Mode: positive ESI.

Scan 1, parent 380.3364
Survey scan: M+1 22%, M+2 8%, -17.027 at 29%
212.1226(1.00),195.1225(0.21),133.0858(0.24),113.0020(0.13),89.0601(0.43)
Best ion formula, uncertain: C20H46NO5+. Some main peaks are unassigned, so the spectrum may be mixed. It comes off at 1.9 min. CE 30.

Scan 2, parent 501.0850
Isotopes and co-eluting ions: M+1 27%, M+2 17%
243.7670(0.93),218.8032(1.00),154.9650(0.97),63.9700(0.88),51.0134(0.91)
Likely inorganic or metal-containing ion. (p = 0.65). It comes off at 1.9 min. CE 30.

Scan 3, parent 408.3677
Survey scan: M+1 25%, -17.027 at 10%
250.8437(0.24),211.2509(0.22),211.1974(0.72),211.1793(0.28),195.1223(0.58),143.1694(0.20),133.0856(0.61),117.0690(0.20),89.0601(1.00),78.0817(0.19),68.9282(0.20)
Ion C22H50NO5+, likely [M+NH4]+ of C22H46O5; structure open. It comes off at 1.9 min. CE 30.

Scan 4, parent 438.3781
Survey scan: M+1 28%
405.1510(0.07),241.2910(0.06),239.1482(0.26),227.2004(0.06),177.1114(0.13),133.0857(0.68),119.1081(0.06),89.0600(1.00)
Ion C23H52NO6+, likely [M+NH4]+ of C23H48O6; structure open. (p = 0.88). It comes off at 1.9 min. CE 30.
Peaks:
  m/z 239.1482 C10H23O6+ (C13H29N lost)
  m/z 227.2004 C14H27O2+
Structure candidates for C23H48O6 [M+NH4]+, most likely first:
  2-[2-[2-[2-(2-tridecoxyethoxy)ethoxy]ethoxy]ethoxy]ethanol, CCCCCCCCCCCCCOCCOCCOCCOCCOCCO: 0.13
  CCCCCCCCCCCC(C)OCCOCCOCCOCCOCCO (in silico): 0.08
  CCCCCCCC(CCCCC)OCCOCCOCCOCCOCCO: 0.03
  other: 0.76

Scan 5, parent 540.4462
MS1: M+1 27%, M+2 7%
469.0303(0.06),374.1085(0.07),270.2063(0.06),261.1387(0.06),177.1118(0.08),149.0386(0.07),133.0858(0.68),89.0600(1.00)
[M+NH4]+ of C28H58O8; a weak lead is CCCCCCCCCCCCCCOCCOCCOCCOCCOCCOCCOCCO or something close to it. Likely class: Organooxygen compounds. (p = 0.52). It comes off at 2.0 min. CE 30.
Peaks:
  m/z 270.2063 C15H28NO3+
Structure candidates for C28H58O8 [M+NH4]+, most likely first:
  CCCCCCCCCCCCCCOCCOCCOCCOCCOCCOCCOCCO: 0.35
  other: 0.65

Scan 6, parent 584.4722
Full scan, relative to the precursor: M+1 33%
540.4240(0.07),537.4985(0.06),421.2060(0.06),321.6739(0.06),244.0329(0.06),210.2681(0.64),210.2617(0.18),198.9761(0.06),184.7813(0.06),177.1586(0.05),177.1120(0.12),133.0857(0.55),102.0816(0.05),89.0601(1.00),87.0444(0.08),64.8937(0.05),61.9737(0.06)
Ion C30H66NO9+, likely [M+NH4]+ of C30H62O9; structure open. (p = 0.74). It comes off at 2.0 min. CE 30.
Peaks:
  m/z 177.1120 C8H17O4+
  m/z 133.0857 C6H13O3+
  m/z 89.0601 C4H9O2+
  m/z 87.0444 C4H7O2+
Structure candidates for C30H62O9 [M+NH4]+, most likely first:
  CCCCCCCCCCCCCCOCCOCCOCCOCCOCCOCCOCCOCCO: 0.45
  other: 0.55

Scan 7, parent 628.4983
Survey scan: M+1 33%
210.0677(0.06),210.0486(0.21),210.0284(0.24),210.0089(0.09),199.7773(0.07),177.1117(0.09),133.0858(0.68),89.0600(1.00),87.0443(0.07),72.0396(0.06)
[M+NH4]+ of C32H66O10; a weak lead is CCCCCCCCCCCCCCOCCOCCOCCOCCOCCOCCOCCOCCOCCO or something close to it. Likely class: Organooxygen compounds. (p = 0.52). It comes off at 2.0 min. CE 30.
Peaks:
  m/z 177.1117 C8H17O4+
  m/z 133.0858 C6H13O3+
  m/z 89.0600 C4H9O2+
  m/z 87.0443 C4H7O2+
Structure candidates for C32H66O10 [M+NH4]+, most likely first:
  CCCCCCCCCCCCCCOCCOCCOCCOCCOCCOCCOCCOCCOCCO: 0.37
  other: 0.63

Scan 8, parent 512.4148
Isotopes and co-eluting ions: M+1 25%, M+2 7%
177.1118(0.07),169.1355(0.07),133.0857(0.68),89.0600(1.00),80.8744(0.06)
Ion C26H58NO8+, likely [M+NH4]+ of C26H54O8; structure open. (p = 0.72). It comes off at 2.0 min. CE 30.
Peaks:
  m/z 177.1118 C8H17O4+
  m/z 133.0857 C6H13O3+
  m/z 89.0600 C4H9O2+
Structure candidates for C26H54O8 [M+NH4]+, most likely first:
  Dodecylheptaglycol, CCCCCCCCCCCCOCCOCCOCCOCCOCCOCCOCCO: 0.26
  other: 0.74

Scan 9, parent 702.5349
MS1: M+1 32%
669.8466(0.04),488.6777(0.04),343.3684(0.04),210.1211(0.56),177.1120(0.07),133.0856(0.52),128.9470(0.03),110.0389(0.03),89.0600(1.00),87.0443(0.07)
Ion C35H76NO12+, likely [M+NH4]+ of C35H72O12; structure open. (p = 0.77). It comes off at 2.0 min. CE 30.
Peaks:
  m/z 177.1120 C8H17O4+
  m/z 133.0856 C6H13O3+
  m/z 89.0600 C4H9O2+
  m/z 87.0443 C4H7O2+
Structure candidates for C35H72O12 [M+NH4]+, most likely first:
  CCCCCCCCCCCCCOCCOCCOCCOCCOCCOCCOCCOCCOCCOCCOCCO: 0.30
  CC(C)CCCCCCCCCCOCCOCCOCCOCCOCCOCCOCCOCCOCCOCCOCCO: 0.03
  other: 0.67

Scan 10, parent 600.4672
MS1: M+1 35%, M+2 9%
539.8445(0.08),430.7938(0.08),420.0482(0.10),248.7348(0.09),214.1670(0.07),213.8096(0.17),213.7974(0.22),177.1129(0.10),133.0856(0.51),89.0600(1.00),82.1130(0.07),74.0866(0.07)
Likely Polidocanol, CCCCCCCCCCCCOCCOCCOCCOCCOCCOCCOCCOCCOCCO or a close isomer (C30H62O10, [M+NH4]+). A better scan would help confirm this. (p = 0.70). It comes off at 2.0 min. CE 30.
Peaks:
  m/z 177.1129 C8H17O4+
  m/z 133.0856 C6H13O3+
  m/z 89.0600 C4H9O2+
Structure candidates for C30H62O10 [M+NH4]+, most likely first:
  Polidocanol, CCCCCCCCCCCCOCCOCCOCCOCCOCCOCCOCCOCCOCCO: 0.70
  other: 0.30

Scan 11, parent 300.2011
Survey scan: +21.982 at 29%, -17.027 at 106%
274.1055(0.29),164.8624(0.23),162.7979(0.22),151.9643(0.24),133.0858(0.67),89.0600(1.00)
[M+NH4]+ of C12H26O7; best candidate, uncertain: Hexaethylene glycol, OCCOCCOCCOCCOCCOCCO. (p = 0.56). It comes off at 2.0 min. CE 30.
Peaks:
  m/z 133.0858 C6H13O3+ (C6H17NO4 lost)
  m/z 89.0600 C4H9O2+
Structure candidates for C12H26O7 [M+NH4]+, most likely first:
  Hexaethylene glycol, OCCOCCOCCOCCOCCOCCO: 0.56
  other: 0.44

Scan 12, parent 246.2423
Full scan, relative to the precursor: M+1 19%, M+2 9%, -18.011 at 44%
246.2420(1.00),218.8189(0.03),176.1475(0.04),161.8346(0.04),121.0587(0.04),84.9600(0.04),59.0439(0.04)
Best ion formula, uncertain: C14H32NO2+. A better scan would help confirm this. It comes off at 2.0 min. CE 30.

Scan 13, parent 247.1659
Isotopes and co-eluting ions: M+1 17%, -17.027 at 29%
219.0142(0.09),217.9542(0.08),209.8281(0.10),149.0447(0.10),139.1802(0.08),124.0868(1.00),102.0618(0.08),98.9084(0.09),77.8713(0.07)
The ion at 124.0868 would be the monomer if this is a proton-bound dimer. Small ions: 124.0868 C6H10N3+. It comes off at 2.0 min. CE 30.

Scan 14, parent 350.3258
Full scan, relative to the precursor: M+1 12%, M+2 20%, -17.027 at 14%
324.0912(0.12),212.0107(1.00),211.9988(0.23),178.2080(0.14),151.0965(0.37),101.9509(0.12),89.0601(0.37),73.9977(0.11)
Best ion formula, uncertain: C19H44NO4+. Some main peaks are unassigned, so the spectrum may be mixed. It comes off at 2.0 min. CE 30.

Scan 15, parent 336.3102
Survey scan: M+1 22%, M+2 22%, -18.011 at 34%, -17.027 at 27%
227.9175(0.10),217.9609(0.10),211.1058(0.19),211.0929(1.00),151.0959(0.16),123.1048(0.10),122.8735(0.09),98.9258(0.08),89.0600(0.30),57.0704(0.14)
Small ions: 89.0600 C4H9O2+, 57.0704 C4H9+. Often a marker: 89.0600 (polyethylene glycol unit); isomers are possible. It comes off at 2.0 min. CE 30.

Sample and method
Acquired on: Thermo Q Exactive HF-X Orbitrap
This injection: method: reversed phase C30, polarity switching; run type: pooled QC; material: Blood (plasma); sample source: Plasma VLDL Fraction; sec fraction: QC Pool; chromatography: Reversed phase; Thermo Accucore C30 (150 x 2.1 mm, 2.6 µm)
Data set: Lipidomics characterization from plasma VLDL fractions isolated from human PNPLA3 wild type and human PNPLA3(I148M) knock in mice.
